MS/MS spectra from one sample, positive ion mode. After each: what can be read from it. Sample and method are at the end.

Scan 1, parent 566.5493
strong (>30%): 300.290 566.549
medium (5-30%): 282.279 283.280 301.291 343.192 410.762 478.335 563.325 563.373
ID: Tentative composition C36H72NO3+. Elutes at 10.2 min.

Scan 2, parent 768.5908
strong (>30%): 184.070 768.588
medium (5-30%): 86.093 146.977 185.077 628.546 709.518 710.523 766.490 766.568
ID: Tentative composition C44H83NO7P+. This scan alone may not settle the call. Elutes at 10.7 min.

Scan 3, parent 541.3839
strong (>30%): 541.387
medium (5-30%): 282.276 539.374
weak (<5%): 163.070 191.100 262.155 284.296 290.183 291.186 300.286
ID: Tentative composition C32H54NaO5+. This ion alone may not settle the call. Elutes at 11.3 min.

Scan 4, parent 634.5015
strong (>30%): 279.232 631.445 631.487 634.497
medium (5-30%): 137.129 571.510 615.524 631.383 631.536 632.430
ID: Tentative composition C38H68NO6+. Elutes at 11.3 min.

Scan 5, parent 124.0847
strong (>30%): 124.085 [C4H11N3Na+ precursor]
weak (<5%): 82.939 83.057 [C2H8N2Na+ (C2H3N lost)] 107.058 [C4H8N2Na+ (NH3 lost)]
ID: Tentative composition C4H11N3Na+. Confidence 0.62. Elutes at 11.7 min.

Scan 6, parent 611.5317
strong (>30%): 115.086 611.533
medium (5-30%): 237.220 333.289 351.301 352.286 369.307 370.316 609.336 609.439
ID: Ion formula C36H71N2O5+; adduct and structure open. This scan alone may not settle the call. Elutes at 11.9 min.

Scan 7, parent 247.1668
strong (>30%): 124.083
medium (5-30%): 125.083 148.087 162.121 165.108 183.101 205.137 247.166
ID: Tentative composition C12H19N6+. This scan alone may not settle the call. Much of the strong signal is not assigned to this ion. Elutes at 12.0 min.

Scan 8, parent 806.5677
strong (>30%): 184.073 [C5H15NO4P+] 806.562 [C46H81NO8P+ precursor]
medium (5-30%): 86.094 146.982 185.077 623.495 624.502 747.492 [C43H72O8P+ (C3H9N lost)] 748.494 749.496
ID: Likely the lipid PC 38:6 (C46H80NO8P, [M+H]+). Confidence 0.75. Elutes at 12.2 min.

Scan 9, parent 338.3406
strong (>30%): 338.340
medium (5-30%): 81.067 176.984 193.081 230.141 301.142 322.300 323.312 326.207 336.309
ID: Tentative composition C22H44NO+. This scan alone may not settle the call. Much of the strong signal is not assigned to this ion. Elutes at 12.4 min.

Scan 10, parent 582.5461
strong (>30%): 264.268 [C18H34N+] 564.535
medium (5-30%): 252.266 [C17H34N+] 253.271 265.272 282.278 [C18H36NO+] 546.542 561.482 565.541 566.541
ID: Likely the lipid Cer 36:1;O3 (C36H71NO4, [M+H]+). This scan alone may not settle the call. Confidence 0.70. Elutes at 12.4 min.

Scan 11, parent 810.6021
strong (>30%): 184.072 [C5H15NO4P+] 810.597 [C46H85NO8P+ precursor]
medium (5-30%): 146.980 185.077 807.595
weak (<5%): 751.534 806.564 808.575
ID: Ion C46H85NO8P+, likely [M+H]+ of C46H84NO8P; structure open. Likely class: Glycerophospholipids. This scan alone may not settle the call. Confidence 0.91. Elutes at 12.6 min.

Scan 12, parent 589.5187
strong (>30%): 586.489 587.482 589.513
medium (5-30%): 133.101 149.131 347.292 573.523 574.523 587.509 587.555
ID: Tentative composition C38H69O4+. Elutes at 13.1 min.

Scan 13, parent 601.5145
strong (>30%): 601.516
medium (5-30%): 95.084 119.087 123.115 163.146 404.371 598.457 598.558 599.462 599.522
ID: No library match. No formula scored well. Fragments with one fitting formula: 123.115 C9H15+. Elutes at 13.2 min.

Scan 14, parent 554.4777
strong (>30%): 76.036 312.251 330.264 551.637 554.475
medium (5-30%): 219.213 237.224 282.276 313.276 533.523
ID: Tentative composition C33H64NO5+. Elutes at 13.5 min.

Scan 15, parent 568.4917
strong (>30%): 282.277 [C18H36NO+] 300.290 326.269 [C19H36NO3+] 327.276 568.491 [C34H66NO5+ precursor]
medium (5-30%): 111.116 [C8H15+] 265.275 283.278 344.283 345.277
ID: Tentative composition C34H66NO5+. Confidence 0.61. Elutes at 13.8 min.
Ranked candidates for C34H65NO5 [M+H]+: CC(C)CCCCCCCCCCCC(=O)OC(CCCCCCCCCCCC(C)C)CC(=O)NCC(=O)O: 0.14 | other: 0.86

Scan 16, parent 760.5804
strong (>30%): 184.072 [C5H15NO4P+] 760.582 [C42H83NO8P+ precursor]
medium (5-30%): 101.068 146.979 757.555
weak (<5%): 124.996 758.558
ID: Ion C42H83NO8P+, likely [M+H]+ of C42H82NO8P; structure open. Likely class: Glycerophospholipids. Confidence 0.95. Elutes at 14.1 min.

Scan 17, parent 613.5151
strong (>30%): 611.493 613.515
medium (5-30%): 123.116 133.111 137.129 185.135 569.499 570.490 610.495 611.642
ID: Tentative composition C40H69O4+. This scan alone may not settle the call. Elutes at 14.1 min.

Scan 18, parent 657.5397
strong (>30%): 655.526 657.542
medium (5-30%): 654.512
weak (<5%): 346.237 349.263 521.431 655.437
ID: Tentative composition C40H74NaO5+. This scan alone may not settle the call. Elutes at 14.6 min.

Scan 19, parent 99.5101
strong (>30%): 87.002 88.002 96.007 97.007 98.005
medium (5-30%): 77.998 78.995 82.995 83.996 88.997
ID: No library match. No formula scored well. Elutes at 14.7 min.

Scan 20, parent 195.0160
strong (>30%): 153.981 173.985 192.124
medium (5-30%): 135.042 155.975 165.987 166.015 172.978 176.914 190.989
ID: Likely inorganic or metal-containing ion. Confidence 0.65. Elutes at 14.8 min.

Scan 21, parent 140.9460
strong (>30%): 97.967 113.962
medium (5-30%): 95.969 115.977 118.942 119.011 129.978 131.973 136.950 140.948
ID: Likely inorganic or metal-containing ion. Confidence 0.80. Elutes at 15.0 min.

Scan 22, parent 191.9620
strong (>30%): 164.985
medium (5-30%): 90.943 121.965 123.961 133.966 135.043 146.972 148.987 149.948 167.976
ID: Likely inorganic or metal-containing ion. Confidence 0.65. Elutes at 15.0 min.

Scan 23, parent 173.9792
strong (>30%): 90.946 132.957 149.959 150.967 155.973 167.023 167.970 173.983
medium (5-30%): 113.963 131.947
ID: Likely inorganic or metal-containing ion. Confidence 0.65. Elutes at 15.0 min.

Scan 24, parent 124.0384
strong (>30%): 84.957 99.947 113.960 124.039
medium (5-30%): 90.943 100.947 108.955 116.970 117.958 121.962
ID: Likely inorganic or metal-containing ion. Confidence 0.80. Elutes at 15.0 min.

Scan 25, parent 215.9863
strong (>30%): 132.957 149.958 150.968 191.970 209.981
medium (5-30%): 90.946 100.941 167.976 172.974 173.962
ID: Likely inorganic or metal-containing ion. Confidence 0.80. Elutes at 15.0 min.

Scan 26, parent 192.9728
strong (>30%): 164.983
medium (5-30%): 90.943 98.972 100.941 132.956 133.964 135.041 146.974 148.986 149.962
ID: Likely inorganic or metal-containing ion. Confidence 0.65. Elutes at 15.0 min.

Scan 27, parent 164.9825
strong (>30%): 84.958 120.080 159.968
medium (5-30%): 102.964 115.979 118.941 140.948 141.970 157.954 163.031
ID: Likely inorganic or metal-containing ion. Confidence 0.65. Elutes at 15.0 min.

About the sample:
Organism or sample type: Mus musculus
Acquired on: maXis
Preparation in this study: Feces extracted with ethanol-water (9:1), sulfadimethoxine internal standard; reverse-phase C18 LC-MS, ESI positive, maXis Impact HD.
Time: 11 months
Genotype: Iga knockout
Method: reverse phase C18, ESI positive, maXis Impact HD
Treatment: high-fat diet
Extract: ethanol-water (9:1)
Material: feces
Health: NASH, HCC, no IgA
Strain: C57Bl/6
Antibiotics: none
Title: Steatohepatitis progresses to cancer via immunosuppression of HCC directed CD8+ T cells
